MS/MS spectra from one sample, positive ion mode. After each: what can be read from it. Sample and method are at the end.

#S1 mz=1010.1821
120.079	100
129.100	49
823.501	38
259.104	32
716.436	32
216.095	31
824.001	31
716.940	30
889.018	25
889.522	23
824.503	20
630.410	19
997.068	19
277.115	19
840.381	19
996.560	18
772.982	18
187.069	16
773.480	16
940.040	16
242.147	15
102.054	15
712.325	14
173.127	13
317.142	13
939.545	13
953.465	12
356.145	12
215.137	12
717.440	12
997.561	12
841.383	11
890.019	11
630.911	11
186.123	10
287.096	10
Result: Fragments with one fitting formula: 102.054 C4H8NO2+. tR 396 s.

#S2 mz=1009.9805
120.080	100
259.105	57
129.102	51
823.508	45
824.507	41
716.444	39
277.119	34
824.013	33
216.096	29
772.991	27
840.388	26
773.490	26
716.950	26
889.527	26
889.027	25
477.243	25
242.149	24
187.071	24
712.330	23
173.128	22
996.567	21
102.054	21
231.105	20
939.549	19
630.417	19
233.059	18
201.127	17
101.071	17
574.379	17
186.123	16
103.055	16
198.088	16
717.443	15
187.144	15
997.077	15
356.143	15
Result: Fragments with one fitting formula: 103.055 C8H7+, 102.054 C4H8NO2+, 101.071 C4H9N2O+. tR 401 s.

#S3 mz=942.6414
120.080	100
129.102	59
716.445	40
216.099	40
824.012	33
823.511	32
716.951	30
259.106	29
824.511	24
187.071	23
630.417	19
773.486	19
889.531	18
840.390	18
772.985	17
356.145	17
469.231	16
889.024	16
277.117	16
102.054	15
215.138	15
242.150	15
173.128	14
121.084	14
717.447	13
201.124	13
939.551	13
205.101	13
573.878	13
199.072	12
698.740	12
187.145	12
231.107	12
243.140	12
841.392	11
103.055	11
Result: Fragments with one fitting formula: 103.055 C8H7+, 102.054 C4H8NO2+. tR 399 s.

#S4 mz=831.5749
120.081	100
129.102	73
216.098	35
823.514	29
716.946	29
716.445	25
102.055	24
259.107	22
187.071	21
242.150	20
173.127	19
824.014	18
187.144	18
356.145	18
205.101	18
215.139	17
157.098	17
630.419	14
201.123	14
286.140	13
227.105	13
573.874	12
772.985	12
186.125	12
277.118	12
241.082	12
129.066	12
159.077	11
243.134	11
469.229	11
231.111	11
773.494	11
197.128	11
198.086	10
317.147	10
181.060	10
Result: Fragments with one fitting formula: 102.055 C4H8NO2+. tR 398 s.

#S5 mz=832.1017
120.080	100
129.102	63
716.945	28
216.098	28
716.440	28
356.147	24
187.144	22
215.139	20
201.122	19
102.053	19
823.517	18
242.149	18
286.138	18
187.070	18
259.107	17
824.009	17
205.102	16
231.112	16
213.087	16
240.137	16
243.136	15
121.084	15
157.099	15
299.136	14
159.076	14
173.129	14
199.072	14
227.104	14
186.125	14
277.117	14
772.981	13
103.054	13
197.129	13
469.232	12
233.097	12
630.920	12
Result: Fragments with one fitting formula: 103.054 C8H7+, 102.053 C4H8NO2+. tR 401 s.

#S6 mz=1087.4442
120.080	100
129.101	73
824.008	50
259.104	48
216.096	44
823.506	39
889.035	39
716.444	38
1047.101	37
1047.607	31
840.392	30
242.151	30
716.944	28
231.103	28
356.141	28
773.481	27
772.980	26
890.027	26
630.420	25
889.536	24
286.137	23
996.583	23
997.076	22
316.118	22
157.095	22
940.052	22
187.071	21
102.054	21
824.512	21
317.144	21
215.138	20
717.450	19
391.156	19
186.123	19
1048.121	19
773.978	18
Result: Fragments with one fitting formula: 102.054 C4H8NO2+. tR 400 s.

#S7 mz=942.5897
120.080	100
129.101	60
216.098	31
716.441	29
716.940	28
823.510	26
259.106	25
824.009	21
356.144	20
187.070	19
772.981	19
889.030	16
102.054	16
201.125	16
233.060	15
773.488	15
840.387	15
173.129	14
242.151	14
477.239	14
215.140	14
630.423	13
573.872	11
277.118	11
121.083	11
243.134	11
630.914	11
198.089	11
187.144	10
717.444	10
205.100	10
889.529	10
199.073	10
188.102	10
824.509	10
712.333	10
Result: Fragments with one fitting formula: 102.054 C4H8NO2+. tR 400 s.

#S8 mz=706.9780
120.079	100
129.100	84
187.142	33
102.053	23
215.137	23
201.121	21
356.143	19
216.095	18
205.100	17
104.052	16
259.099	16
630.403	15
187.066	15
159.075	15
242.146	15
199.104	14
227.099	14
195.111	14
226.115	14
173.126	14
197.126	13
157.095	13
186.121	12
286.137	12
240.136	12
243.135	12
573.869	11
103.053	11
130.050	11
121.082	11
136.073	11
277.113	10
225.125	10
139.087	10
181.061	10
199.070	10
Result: Fragments with one fitting formula: 130.050 C5H8NO3+, 102.053 C4H8NO2+. tR 395 s.

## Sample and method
Organism: Homo sapiens
MS platform: maXis
Method: aqueous extract, maXis
Material: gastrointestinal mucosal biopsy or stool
Data set: Human dataset
